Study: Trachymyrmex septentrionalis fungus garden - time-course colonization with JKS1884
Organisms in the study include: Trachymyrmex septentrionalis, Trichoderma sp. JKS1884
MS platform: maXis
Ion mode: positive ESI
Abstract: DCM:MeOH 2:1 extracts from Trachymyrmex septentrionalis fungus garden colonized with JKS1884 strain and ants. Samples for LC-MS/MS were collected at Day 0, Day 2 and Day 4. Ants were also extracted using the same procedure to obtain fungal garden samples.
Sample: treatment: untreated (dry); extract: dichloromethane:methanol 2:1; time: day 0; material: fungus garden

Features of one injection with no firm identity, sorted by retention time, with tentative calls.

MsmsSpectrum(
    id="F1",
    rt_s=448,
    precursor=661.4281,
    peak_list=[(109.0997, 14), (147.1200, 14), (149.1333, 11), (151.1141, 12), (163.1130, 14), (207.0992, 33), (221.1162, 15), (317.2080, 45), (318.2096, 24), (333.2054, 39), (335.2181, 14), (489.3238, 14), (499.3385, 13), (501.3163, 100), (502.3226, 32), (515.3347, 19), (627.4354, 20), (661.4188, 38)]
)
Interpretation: Small ions: 163.1130 C11H15O+, 149.1333 C11H17+.

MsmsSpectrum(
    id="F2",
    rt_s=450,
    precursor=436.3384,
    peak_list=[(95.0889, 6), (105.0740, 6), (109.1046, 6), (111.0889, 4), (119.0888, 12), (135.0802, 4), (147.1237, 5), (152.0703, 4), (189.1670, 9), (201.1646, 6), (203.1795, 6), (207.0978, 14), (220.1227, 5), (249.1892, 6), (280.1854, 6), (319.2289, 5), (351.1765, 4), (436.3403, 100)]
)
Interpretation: The ion is C24H47NNaO4+. This ion alone may not settle the call.

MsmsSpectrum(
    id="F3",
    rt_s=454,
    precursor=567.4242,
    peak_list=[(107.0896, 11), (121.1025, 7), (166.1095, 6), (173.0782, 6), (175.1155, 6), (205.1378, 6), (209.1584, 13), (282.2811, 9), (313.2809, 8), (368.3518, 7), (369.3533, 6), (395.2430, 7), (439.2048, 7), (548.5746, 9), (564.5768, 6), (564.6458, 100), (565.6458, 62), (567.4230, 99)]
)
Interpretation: Tentative composition C31H60NaO7+. This ion alone may not settle the call. Much of the strong signal is not assigned to this ion.
